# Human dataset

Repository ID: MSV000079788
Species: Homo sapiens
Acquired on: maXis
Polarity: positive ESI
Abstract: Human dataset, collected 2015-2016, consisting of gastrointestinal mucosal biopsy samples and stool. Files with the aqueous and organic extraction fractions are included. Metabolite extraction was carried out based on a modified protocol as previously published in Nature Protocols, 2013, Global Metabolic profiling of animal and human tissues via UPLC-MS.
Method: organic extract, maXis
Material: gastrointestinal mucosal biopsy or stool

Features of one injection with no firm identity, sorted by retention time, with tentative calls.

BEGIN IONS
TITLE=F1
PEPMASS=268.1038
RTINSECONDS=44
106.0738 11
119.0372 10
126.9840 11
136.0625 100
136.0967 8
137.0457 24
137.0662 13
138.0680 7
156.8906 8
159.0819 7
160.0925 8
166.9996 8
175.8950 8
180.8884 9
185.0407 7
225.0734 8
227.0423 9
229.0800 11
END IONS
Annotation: [M+H]+ of C10H13N5O4; a weak lead is Adenosine, Nc1ncnc2c1ncn2C1OC(CO)C(O)C1O or something close to it. Confidence 0.69.
Fragment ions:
- m/z 137.0457 C5H5N4O+
Chance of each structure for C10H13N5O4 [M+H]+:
- Adenosine, Nc1ncnc2c1ncn2C1OC(CO)C(O)C1O 11%
- 2-(6-aminopurin-9-yl)-5-methoxyoxolane-3,4-diol, COC1OC(n2cnc3c(N)ncnc32)C(O)C1O 6%
- 2-(hydroxymethyl)-5-(2-imino-1H-purin-9-yl)oxolane-3,4-diol, N=c1nc2c(c[nH]1)ncn2C1OC(CO)C(O)C1O 3%
- other 80%

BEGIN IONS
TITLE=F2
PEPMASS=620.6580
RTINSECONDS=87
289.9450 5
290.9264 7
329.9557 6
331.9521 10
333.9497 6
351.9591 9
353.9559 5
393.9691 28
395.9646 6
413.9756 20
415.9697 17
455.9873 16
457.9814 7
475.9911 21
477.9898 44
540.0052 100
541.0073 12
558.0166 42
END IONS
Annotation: Reads as inorganic or metal-containing ion. Confidence 0.80.

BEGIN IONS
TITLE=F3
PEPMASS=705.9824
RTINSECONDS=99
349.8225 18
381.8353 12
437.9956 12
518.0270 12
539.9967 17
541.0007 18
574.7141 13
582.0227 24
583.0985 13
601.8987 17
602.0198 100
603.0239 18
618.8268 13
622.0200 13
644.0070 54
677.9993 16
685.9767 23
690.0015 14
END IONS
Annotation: Losses from the precursor: HF to 685.9767.

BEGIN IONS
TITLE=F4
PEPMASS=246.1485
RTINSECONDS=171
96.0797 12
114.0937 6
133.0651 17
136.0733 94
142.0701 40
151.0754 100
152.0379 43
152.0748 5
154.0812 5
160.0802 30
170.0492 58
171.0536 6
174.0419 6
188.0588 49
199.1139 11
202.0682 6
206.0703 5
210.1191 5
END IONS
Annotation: Tentative composition C15H20NO2+. A better scan would help confirm this. Much of the strong signal is not assigned to this ion.

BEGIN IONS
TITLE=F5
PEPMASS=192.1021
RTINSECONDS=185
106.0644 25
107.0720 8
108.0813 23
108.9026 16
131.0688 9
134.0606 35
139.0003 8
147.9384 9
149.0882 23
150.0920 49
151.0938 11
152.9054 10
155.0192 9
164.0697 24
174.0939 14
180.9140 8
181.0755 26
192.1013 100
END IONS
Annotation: The ion is C11H14NO2+.

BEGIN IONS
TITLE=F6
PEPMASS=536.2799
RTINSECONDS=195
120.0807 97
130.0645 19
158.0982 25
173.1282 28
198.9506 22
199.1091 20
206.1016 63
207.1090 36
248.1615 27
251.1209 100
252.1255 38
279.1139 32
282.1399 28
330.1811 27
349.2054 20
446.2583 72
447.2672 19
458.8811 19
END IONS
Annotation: Small ions: 130.0645 C9H8N+, 120.0807 C8H10N+.

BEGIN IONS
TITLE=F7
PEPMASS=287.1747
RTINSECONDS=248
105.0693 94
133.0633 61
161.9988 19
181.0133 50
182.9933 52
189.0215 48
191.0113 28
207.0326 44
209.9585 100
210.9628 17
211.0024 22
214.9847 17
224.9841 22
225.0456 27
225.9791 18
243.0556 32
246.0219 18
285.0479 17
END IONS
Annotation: Small ions: 105.0693 C8H9+.

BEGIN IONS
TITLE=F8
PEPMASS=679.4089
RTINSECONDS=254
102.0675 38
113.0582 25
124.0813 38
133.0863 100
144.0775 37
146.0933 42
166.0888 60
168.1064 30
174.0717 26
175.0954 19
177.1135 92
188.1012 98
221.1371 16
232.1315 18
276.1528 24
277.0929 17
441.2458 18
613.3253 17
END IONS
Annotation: Tentative composition C30H63O16+. Another ion of the same compound would help confirm this.

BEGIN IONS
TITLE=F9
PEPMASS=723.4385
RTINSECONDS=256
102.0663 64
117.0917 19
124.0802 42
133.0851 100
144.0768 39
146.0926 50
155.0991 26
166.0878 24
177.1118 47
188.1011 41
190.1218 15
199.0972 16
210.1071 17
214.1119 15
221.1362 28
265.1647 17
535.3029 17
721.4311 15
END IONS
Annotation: [M+H]+ of C32H66O17; probably HO-PEG16-OH, OCCOCCOCCOCCOCCOCCOCCOCCOCCOCCOCCOCCOCCOCCOCCOCCO or a near isomer. Confidence 0.87.
Fragment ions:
- m/z 117.0917 C6H13O2+
- m/z 133.0851 C6H13O3+
- m/z 177.1118 C8H17O4+
- m/z 199.0972 C10H15O4+
- m/z 221.1362 C10H21O5+
- m/z 265.1647 C12H25O6+
Chance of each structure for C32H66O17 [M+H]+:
- HO-PEG16-OH, OCCOCCOCCOCCOCCOCCOCCOCCOCCOCCOCCOCCOCCOCCOCCOCCO 43%
- other 57%

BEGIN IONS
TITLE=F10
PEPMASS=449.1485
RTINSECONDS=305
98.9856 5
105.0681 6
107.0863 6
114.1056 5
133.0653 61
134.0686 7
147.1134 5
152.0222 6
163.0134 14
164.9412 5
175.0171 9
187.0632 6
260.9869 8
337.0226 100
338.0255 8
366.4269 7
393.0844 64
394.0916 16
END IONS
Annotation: Losses from the precursor: C4H8 to 393.0844. Small ions: 107.0863 C8H11+.

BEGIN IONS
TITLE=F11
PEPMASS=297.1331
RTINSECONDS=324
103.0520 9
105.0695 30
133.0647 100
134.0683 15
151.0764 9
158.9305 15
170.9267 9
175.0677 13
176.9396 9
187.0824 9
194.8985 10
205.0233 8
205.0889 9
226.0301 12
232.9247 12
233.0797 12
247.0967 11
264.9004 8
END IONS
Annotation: Tentative composition C15H21O6+. Confidence 0.58.
Fragment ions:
- m/z 105.0695 C8H9+
- m/z 133.0647 C9H9O+
- m/z 233.0797 C13H13O4+ (loss of C2H8O2)
- m/z 247.0967 C14H15O4+ (loss of CH6O2)

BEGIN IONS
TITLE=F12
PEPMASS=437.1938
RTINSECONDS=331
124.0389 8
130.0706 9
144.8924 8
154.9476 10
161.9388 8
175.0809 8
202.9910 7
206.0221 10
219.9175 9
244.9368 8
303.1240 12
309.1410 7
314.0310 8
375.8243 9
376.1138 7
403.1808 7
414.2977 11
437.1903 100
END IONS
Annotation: Tentative composition C24H30NaO6+. Another ion of the same compound would help confirm this.

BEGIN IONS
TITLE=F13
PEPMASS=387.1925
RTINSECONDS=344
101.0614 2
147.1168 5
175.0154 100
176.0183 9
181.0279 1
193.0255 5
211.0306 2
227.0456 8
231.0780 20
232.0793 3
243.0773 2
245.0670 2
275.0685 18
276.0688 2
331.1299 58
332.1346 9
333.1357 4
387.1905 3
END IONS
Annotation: Tentative composition C19H32O6P+. Confidence 0.66.
Fragment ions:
- m/z 147.1168 C11H15+
- m/z 175.0154 C6H8O4P+
- m/z 193.0255 C6H10O5P+
- m/z 227.0456 C10H12O4P+
- m/z 231.0780 C10H16O4P+
- m/z 275.0685 C11H16O6P+
- m/z 331.1299 C15H24O6P+ (loss of C4H8)
- m/z 387.1905 C19H32O6P+ precursor
Chance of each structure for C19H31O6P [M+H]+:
- CC(C)(C)c1ccc(OP2(=O)OCC(CO)(CO)CO2)c(C(C)(C)C)c1 (in silico) 18%
- other 82%

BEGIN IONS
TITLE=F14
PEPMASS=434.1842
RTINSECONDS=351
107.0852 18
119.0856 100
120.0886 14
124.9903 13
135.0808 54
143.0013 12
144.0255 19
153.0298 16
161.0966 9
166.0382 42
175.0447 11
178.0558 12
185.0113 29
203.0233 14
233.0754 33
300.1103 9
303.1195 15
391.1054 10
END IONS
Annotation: Small ions: 119.0856 C9H11+, 107.0852 C8H11+.

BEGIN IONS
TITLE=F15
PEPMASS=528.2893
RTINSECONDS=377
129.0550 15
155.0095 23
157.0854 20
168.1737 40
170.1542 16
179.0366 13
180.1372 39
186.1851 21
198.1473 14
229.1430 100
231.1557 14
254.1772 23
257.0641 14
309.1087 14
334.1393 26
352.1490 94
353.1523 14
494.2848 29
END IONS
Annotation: Tentative composition C23H47NO10P+. Confidence 0.65.
Fragment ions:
- m/z 129.0550 C6H9O3+
- m/z 155.0095 C3H8O5P+
- m/z 157.0854 C8H13O3+
- m/z 168.1737 C11H22N+
- m/z 170.1542 C10H20NO+
- m/z 180.1372 C11H18NO+
- m/z 186.1851 C11H24NO+
- m/z 198.1473 C11H20NO2+
- m/z 229.1430 C12H21O4+
- m/z 257.0641 C11H13O7+
- m/z 309.1087 C12H22O7P+
- m/z 352.1490 C14H27NO7P+

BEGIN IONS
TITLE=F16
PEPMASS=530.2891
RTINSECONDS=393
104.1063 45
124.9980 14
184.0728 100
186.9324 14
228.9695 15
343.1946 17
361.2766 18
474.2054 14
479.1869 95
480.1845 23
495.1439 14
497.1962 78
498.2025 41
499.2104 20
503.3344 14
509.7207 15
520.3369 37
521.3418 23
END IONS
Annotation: Tentative composition C24H46NNaO8P+. A better scan would help confirm this. Much of the strong signal is not assigned to this ion.

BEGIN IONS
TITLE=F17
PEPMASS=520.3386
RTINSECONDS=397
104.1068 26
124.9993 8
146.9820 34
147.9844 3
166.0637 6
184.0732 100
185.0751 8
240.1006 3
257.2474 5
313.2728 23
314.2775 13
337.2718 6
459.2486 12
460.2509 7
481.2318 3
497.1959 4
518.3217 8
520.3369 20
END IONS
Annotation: Ion C26H51NO7P+, likely [M+H]+ of C26H50NO7P; structure open. Confidence 0.96.
Fragment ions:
- m/z 104.1068 C5H14NO+
- m/z 124.9993 C2H6O4P+
- m/z 257.2474 C16H33O2+
- m/z 313.2728 C19H37O3+
- m/z 337.2718 C21H37O3+
- m/z 520.3369 C26H51NO7P+ precursor

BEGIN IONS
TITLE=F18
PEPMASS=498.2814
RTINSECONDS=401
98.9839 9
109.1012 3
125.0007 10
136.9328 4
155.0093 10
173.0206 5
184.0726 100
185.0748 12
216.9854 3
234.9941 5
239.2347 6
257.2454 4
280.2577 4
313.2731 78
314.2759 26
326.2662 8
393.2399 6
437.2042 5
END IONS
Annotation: Likely the lipid LPS 16:0 (C22H44NO9P, [M+H]+). Confidence 0.88.
Fragment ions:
- m/z 98.9839 H4O4P+
- m/z 125.0007 C2H6O4P+
- m/z 155.0093 C3H8O5P+
- m/z 173.0206 C3H10O6P+
- m/z 239.2347 C16H31O+
- m/z 313.2731 C19H37O3+
- m/z 326.2662 C19H36NO3+
- m/z 393.2399 C19H38O6P+

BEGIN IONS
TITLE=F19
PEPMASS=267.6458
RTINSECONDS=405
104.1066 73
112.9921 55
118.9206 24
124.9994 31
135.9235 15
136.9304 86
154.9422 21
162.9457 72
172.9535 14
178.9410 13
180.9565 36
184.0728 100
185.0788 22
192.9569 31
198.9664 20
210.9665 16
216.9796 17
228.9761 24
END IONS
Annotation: Unassigned.

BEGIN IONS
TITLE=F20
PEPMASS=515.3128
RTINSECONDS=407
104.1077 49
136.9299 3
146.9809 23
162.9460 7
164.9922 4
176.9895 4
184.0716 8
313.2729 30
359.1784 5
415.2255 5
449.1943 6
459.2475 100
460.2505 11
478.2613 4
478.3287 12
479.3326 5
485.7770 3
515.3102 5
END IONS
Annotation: Losses from the precursor: C4H8 to 459.2475. Small ions: 104.1077 C5H14NO+.

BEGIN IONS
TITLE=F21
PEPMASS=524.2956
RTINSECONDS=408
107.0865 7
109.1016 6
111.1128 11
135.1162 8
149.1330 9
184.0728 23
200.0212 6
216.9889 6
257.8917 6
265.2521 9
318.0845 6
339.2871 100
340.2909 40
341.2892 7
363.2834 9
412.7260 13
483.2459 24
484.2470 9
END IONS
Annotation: Ion C24H47NO9P+, likely [M+H]+ of C24H46NO9P; structure open. Confidence 0.79.
Fragment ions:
- m/z 107.0865 C8H11+
- m/z 109.1016 C8H13+
- m/z 135.1162 C10H15+
- m/z 149.1330 C11H17+
- m/z 216.9889 C7H6O6P+
- m/z 265.2521 C18H33O+
- m/z 339.2871 C21H39O3+

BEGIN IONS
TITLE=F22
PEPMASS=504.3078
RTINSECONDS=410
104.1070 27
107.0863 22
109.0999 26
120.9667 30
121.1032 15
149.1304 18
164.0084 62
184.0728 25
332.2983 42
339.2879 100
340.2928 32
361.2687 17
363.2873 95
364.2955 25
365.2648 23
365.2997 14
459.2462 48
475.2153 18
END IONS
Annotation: Tentative composition C25H47NO7P+. Confidence 0.66.
Fragment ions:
- m/z 104.1070 C5H14NO+
- m/z 107.0863 C8H11+
- m/z 109.0999 C8H13+
- m/z 339.2879 C21H39O3+
- m/z 363.2873 C23H39O3+
- m/z 364.2955 C19H43NO3P+
- m/z 365.2648 C22H37O4+
- m/z 459.2462 C23H40O7P+ (loss of C2H7N)

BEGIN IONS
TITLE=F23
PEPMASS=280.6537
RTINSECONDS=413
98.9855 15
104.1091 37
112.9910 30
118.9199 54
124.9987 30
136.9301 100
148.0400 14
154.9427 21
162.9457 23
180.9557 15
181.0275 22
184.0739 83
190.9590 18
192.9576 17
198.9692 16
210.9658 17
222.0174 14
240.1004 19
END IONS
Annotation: Reads as inorganic or metal-containing ion. Confidence 0.80.

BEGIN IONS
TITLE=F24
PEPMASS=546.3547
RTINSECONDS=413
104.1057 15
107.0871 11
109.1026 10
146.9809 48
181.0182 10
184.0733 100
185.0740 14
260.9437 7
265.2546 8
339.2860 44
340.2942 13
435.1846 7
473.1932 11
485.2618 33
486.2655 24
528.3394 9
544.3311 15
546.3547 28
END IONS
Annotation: Ion C28H53NO7P+, likely [M+H]+ of C28H52NO7P; structure open. Confidence 0.79.
Fragment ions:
- m/z 104.1057 C5H14NO+
- m/z 339.2860 C21H39O3+
- m/z 528.3394 C28H51NO6P+ (loss of H2O)
- m/z 546.3547 C28H53NO7P+ precursor

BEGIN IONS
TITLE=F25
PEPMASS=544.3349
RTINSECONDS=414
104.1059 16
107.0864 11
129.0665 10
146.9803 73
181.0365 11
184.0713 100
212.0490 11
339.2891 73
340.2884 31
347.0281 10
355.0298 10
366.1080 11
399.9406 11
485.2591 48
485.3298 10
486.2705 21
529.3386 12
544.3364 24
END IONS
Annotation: The ion is C26H52NNaO7P+. A better scan would help confirm this. Confidence 0.93.
Fragment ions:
- m/z 104.1059 C5H14NO+
- m/z 107.0864 C8H11+
- m/z 146.9803 C2H5NaO4P+
- m/z 339.2891 C21H39O3+
- m/z 485.2591 C23H43NaO7P+ (loss of C3H9N)
- m/z 544.3364 C26H52NNaO7P+ precursor
